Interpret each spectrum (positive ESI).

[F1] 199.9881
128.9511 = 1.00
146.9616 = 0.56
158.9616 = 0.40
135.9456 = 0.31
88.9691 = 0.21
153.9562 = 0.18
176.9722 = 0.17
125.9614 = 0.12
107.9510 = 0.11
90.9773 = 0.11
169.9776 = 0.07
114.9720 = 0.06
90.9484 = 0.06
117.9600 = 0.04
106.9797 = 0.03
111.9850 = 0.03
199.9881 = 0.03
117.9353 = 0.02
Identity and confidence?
Reads as inorganic or metal-containing ion. Eluted at 13.8 min.

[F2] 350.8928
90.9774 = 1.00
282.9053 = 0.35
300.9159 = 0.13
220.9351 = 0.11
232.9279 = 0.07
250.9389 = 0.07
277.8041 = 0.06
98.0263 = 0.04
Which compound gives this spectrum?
Reads as inorganic or metal-containing ion. Eluted at 13.8 min.

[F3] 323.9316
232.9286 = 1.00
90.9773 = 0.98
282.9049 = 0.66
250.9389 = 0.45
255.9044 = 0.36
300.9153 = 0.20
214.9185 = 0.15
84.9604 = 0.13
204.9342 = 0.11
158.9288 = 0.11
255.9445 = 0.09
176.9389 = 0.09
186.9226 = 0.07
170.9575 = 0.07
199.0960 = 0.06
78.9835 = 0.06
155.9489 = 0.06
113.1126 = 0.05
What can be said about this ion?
Reads as inorganic or metal-containing ion. Eluted at 13.8 min.

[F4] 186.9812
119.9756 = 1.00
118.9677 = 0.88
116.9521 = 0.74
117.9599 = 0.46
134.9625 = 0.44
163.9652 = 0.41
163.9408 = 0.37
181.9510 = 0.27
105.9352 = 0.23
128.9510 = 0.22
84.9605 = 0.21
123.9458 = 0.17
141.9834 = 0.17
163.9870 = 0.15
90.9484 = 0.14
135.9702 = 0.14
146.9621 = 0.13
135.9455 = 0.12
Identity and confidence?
Reads as inorganic or metal-containing ion. Eluted at 13.9 min.

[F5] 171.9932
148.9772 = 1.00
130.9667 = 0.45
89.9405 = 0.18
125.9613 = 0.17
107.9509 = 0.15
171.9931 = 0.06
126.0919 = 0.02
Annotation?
Reads as inorganic or metal-containing ion. Eluted at 13.9 min.

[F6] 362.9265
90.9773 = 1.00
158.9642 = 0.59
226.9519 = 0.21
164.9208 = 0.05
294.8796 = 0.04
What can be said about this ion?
Probably not a sample metabolite as such: salt cluster ion, C5H5O10Na6+. Eluted at 14.0 min.

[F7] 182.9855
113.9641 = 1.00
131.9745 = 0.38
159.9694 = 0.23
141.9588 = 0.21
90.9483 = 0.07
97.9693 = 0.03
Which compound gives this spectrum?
Reads as inorganic or metal-containing ion. Eluted at 14.2 min.

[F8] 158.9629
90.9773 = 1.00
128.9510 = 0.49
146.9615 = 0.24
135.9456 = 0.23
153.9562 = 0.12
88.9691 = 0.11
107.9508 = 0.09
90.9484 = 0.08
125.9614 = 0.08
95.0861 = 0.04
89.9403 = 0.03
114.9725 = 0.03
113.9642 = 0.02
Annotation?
Reads as inorganic or metal-containing ion. Eluted at 14.3 min.

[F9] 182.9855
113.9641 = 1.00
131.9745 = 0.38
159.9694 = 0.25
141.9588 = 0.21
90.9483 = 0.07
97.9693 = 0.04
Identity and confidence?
Reads as inorganic or metal-containing ion. Eluted at 14.5 min.

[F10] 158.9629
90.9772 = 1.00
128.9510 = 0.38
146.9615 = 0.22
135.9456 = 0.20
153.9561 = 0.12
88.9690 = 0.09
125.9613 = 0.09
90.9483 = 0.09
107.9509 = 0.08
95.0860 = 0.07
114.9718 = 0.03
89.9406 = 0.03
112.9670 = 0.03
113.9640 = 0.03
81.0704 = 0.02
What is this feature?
Reads as inorganic or metal-containing ion. Eluted at 14.6 min.

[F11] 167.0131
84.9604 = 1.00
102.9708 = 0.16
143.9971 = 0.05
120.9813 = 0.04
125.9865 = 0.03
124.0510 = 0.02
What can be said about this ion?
Reads as inorganic or metal-containing ion. Eluted at 14.7 min.

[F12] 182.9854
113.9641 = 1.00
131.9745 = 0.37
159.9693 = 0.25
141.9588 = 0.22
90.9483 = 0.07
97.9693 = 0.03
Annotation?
Reads as inorganic or metal-containing ion. Eluted at 15.0 min.

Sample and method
Mass spectrometer: Q Exactive
Sample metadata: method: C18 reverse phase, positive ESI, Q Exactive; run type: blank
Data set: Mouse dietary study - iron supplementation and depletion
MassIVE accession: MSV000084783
